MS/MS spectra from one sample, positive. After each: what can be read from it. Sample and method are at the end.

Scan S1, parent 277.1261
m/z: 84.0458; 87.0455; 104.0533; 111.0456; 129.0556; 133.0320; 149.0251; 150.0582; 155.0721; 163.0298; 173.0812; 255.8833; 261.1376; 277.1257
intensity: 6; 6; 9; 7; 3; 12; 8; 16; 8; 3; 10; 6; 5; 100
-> Best ion formula, uncertain: C10H22NaO7+. Another ion of the same compound would help confirm this. Eluted at 30 s.

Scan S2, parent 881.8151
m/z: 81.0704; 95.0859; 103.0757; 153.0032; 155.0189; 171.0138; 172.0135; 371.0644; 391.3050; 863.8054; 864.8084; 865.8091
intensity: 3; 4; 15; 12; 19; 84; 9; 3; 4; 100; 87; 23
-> Losses from the precursor: H2O to 863.8054. Small ions: 103.0757 C5H11O2+. No formula scored well. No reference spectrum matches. Eluted at 498 s.

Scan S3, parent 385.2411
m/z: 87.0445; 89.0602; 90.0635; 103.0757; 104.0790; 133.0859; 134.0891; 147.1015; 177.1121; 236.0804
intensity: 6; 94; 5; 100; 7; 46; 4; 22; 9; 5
annotation: C4H7O2+; C4H9O2+; -; C5H11O2+; -; C6H13O3+; -; C7H15O3+; C8H17O4+; -
-> [M+H]+ of C17H36O9; best candidate, uncertain: COCCOCCOCCOCCOCCOCCOCCOCCO. Eluted at 272 s.
Chance of each structure for C17H36O9 [M+H]+: COCCOCCOCCOCCOCCOCCOCCOCCO (0.53); something else (0.47)

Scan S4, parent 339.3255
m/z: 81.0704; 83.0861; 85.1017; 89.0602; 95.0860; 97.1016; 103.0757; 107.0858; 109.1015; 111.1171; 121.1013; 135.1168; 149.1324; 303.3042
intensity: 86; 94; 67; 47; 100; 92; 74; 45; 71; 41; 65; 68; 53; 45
annotation: C6H9+; C6H11+; C6H13+; -; C7H11+; C7H13+; C5H11O2+; C8H11+; C8H13+; C8H15+; C9H13+; C10H15+; C11H17+ loss of C11H26O2; C22H39+ loss of 2 H2O
-> A weak lead: FA 18:1 ester of butanol, C22H42O2, [M+H]+. Eluted at 492 s.

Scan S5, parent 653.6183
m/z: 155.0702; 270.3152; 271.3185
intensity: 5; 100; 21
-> Formula candidates: C40H81N2O4+, score 0.82. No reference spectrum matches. Eluted at 335 s.

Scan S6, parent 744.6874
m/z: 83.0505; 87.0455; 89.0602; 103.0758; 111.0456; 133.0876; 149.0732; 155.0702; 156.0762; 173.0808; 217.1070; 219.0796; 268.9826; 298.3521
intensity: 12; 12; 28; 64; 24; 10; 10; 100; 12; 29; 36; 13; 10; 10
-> Small ions: 103.0758 C5H11O2+, 89.0602 C4H9O2+. Possible markers: 89.0602 (polyethylene glycol unit). No formula scored well. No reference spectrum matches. Eluted at 356 s.

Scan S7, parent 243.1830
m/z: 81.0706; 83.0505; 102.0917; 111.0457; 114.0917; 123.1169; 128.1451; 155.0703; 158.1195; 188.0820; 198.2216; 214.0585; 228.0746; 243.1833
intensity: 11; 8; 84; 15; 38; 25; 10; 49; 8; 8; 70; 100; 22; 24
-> Small ions: 123.1169 C9H15+, 114.0917 C6H12NO+, 102.0917 C5H12NO+, 81.0706 C6H9+. No formula scored well. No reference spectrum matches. Eluted at 91 s.

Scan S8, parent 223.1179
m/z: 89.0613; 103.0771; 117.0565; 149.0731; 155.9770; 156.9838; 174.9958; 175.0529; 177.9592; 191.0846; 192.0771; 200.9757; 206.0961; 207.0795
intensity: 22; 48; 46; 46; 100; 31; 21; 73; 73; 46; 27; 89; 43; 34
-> Best ion formula, uncertain: C9H19O6+. This spectrum alone may not be enough to confirm it. Some main peaks are unassigned, so the spectrum may be mixed. Eluted at 95 s.

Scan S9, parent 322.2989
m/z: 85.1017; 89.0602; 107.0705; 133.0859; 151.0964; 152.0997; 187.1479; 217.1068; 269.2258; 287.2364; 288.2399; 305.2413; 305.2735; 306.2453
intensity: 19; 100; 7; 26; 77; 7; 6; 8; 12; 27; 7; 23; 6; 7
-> Small ions: 107.0705 C4H11O3+, 89.0602 C4H9O2+, 85.1017 C6H13+. Possible markers: 89.0602 (polyethylene glycol unit). No formula scored well. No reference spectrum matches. Eluted at 396 s.

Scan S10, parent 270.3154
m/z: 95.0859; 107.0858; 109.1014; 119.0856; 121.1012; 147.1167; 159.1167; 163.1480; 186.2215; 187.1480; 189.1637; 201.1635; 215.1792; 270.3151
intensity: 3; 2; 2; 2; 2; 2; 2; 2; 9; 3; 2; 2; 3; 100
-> Ion formula C18H40N+; adduct and structure open. Eluted at 500 s.

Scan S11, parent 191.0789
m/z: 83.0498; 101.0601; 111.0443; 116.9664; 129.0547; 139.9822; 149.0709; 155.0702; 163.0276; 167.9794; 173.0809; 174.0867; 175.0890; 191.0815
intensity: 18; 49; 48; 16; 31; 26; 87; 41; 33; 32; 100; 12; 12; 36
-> Small ions: 111.0443 C6H7O2+, 101.0601 C5H9O2+, 83.0498 C5H7O+. No formula scored well. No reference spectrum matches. Eluted at 92 s.

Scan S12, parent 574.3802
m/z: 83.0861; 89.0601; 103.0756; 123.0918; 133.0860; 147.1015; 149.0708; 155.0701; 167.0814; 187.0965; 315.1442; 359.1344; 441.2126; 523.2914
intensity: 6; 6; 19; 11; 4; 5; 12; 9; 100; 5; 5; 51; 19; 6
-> C26H56NO12+; most likely C26H52O12 as [M+NH4]+. No structure assigned. Some main peaks are unassigned, so the spectrum may be mixed. Eluted at 278 s.

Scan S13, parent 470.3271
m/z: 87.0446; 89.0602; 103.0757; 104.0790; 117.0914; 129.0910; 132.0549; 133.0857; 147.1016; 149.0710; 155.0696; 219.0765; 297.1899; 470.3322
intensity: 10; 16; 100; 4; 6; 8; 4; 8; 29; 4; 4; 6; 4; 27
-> Small ions: 117.0914 C6H13O2+, 103.0757 C5H11O2+, 89.0602 C4H9O2+, 87.0446 C4H7O2+. Possible markers: 89.0602 (polyethylene glycol unit). No formula scored well. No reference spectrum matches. Eluted at 226 s.

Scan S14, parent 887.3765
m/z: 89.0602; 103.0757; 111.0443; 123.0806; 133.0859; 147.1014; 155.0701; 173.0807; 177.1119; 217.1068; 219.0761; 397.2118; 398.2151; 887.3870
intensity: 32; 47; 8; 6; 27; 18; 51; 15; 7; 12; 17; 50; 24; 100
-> Small ions: 103.0757 C5H11O2+, 89.0602 C4H9O2+. Possible markers: 89.0602 (polyethylene glycol unit). No formula scored well. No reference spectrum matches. Eluted at 362 s.

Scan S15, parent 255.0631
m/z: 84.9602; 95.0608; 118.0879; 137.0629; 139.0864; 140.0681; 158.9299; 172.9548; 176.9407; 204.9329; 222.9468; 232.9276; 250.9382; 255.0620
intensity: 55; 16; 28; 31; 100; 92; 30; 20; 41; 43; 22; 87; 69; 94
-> Best ion formula, uncertain: C10H16KO5+. Another ion of the same compound would help confirm this. Some main peaks are unassigned, so the spectrum may be mixed. Eluted at 17 s.

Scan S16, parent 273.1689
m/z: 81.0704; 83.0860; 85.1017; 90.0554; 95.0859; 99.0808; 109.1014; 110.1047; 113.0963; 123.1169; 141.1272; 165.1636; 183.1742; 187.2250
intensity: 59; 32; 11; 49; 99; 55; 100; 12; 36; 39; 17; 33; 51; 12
annotation: C6H9+ loss of C8H16O5; C6H11+ loss of C8H14O5; C6H13+ loss of C8H12O5; -; C7H11+ loss of C7H14O5; C6H11O+ loss of C8H14O4; C8H13+ loss of C6H12O5; -; C7H13O+ loss of C7H12O4; C9H15+ loss of C5H10O5; C9H17O+ loss of C5H8O4; C12H21+ loss of C2H4O5; C12H23O+ loss of C2H2O4; -
-> Best ion formula, uncertain: C14H25O5+. Another ion of the same compound would help confirm this. Eluted at 361 s.

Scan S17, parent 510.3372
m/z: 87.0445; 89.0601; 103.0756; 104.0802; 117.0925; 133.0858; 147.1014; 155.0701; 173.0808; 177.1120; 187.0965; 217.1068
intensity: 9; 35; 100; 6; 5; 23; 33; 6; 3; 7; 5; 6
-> Small ions: 103.0756 C5H11O2+, 89.0601 C4H9O2+, 87.0445 C4H7O2+. Possible markers: 89.0601 (polyethylene glycol unit). No formula scored well. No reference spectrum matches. Eluted at 237 s.

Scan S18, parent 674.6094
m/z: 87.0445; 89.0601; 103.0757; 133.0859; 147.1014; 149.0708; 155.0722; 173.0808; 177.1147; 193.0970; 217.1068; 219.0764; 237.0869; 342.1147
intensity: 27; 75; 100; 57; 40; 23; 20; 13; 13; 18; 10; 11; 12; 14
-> Small ions: 103.0757 C5H11O2+, 89.0601 C4H9O2+, 87.0445 C4H7O2+. Possible markers: 89.0601 (polyethylene glycol unit). No formula scored well. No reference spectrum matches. Eluted at 275 s.

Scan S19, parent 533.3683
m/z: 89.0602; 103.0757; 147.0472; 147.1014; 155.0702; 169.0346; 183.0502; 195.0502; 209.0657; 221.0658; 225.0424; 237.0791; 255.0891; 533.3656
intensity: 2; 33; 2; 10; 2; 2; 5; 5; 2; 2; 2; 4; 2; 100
annotation: C4H9O2+; C5H11O2+; -; C7H15O3+; -; C4H9O7+; C5H11O7+; C6H11O7+; C7H13O7+; C8H13O7+; -; -; -; precursor
-> Tentatively CCCCCCCCCCOCCOCCOCCOCCOCCOCCOCCOCCO or a related isomer (C26H54O9, [M+Na]+). Another ion of the same compound would help confirm this. Eluted at 367 s.

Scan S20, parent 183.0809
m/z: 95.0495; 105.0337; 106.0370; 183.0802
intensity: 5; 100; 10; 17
annotation: C6H7O+ loss of C7H4; C7H5O+ benzoyl; -; precursor
-> [M+H]+ of C13H10O, probably Benzophenone, O=C(c1ccccc1)c1ccccc1. Likely class: Benzene and substituted derivatives. Eluted at 228 s.
Chance of each structure for C13H10O [M+H]+: Benzophenone, O=C(c1ccccc1)c1ccccc1 (0.75); something else (0.25)

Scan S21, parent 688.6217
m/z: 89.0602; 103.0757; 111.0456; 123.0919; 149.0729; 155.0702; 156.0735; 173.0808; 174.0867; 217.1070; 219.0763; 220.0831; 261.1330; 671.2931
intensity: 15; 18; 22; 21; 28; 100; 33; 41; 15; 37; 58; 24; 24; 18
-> Small ions: 123.0919 C7H11N2+, 103.0757 C5H11O2+, 89.0602 C4H9O2+. Possible markers: 89.0602 (polyethylene glycol unit). No formula scored well. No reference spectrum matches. Eluted at 287 s.

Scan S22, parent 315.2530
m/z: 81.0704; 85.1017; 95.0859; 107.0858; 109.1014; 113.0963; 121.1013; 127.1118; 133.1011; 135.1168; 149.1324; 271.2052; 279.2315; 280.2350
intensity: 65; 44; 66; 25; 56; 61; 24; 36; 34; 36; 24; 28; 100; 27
annotation: C6H9+; C6H13+; C7H11+; C8H11+; C8H13+; C7H13O+; C9H13+ loss of C9H22O4; C8H15O+ loss of C10H20O3; C10H13+ loss of C8H22O4; C10H15+ loss of C8H20O4; C11H17+ loss of C7H18O4; -; C18H31O2+ loss of 2 H2O; -
-> C18H35O4+; most likely C18H34O4 as [M+H]+. No structure assigned. Likely class: Fatty Acyls. Eluted at 342 s.

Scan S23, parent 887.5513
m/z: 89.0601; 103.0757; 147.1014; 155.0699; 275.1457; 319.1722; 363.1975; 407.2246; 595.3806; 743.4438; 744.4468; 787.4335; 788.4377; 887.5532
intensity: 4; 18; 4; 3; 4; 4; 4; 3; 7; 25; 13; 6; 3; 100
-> Small ions: 103.0757 C5H11O2+, 89.0601 C4H9O2+. Possible markers: 89.0601 (polyethylene glycol unit). No formula scored well. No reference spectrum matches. Eluted at 451 s.

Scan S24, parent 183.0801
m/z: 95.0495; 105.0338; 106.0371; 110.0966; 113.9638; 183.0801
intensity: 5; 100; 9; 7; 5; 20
annotation: C6H7O+ loss of C7H4; C7H5O+ benzoyl; -; -; -; precursor
-> [M+H]+ of C13H10O, probably Benzophenone, O=C(c1ccccc1)c1ccccc1. Likely class: Benzene and substituted derivatives. Eluted at 141 s.
Chance of each structure for C13H10O [M+H]+: Benzophenone, O=C(c1ccccc1)c1ccccc1 (0.77); something else (0.23)

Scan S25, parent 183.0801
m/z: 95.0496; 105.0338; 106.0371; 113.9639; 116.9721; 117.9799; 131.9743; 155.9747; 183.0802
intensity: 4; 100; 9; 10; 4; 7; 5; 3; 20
annotation: C6H7O+ loss of C7H4; C7H5O+ benzoyl; -; -; -; -; -; -; precursor
-> [M+H]+ of C13H10O, probably Benzophenone, O=C(c1ccccc1)c1ccccc1. Likely class: Benzene and substituted derivatives. Eluted at 103 s.
Chance of each structure for C13H10O [M+H]+: Benzophenone, O=C(c1ccccc1)c1ccccc1 (0.78); something else (0.22)

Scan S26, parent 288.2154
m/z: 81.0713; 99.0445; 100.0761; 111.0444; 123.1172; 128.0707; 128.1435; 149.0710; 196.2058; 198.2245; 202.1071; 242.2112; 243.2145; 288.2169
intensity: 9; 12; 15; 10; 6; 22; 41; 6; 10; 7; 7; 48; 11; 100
annotation: -; C5H7O2+ loss of C10H23NO2; C5H10NO+ loss of C10H20O3; C6H7O2+ loss of C9H23NO2; C9H15+ loss of C6H15NO4; C6H10NO2+ loss of C9H20O2; C8H18N+ loss of C7H12O4; -; C13H26N+ loss of C2H4O4; -; C9H16NO4+ loss of C6H14; C14H28NO2+ loss of CH2O2; -; precursor
-> Best ion formula, uncertain: C15H30NO4+. This scan alone may not settle the call. Eluted at 159 s.

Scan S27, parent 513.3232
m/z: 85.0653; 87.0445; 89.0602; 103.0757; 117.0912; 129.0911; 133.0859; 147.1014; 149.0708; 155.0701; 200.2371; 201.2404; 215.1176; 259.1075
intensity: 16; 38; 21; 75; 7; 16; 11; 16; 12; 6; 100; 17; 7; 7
annotation: C5H9O+; C4H7O2+; C4H9O2+; C5H11O2+; C6H13O2+; C7H13O2+; C6H13O3+; C7H15O3+; -; -; -; -; -; -
-> C24H49O11+; most likely C24H48O11 as [M+H]+. No structure assigned. Eluted at 215 s.
Chance of each structure for C24H48O11 [M+H]+: C=CCOCCOCCOCCOCCOCCOCCOCCOCCOCCOCCOC (0.14); something else (0.86)

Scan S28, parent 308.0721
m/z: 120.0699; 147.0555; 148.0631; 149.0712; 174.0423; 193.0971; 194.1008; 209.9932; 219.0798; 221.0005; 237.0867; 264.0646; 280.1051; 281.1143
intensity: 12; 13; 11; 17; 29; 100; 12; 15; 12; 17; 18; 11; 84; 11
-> No formula scored well. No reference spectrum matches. Eluted at 174 s.

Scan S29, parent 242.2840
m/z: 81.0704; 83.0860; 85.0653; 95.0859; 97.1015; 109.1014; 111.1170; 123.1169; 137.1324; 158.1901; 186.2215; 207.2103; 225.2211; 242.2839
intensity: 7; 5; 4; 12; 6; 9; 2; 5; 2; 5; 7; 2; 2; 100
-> Ion formula C16H36N+; adduct and structure open. Eluted at 365 s.

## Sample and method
Organism: Homo sapiens
MS platform: Q Exactive
Preparation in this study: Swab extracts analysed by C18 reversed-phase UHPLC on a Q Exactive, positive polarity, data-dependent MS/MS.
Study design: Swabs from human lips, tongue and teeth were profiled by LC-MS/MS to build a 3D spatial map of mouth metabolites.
Method: C18 RP-UHPLC, Q Exactive, positive mode
Material: mouth swab
Study: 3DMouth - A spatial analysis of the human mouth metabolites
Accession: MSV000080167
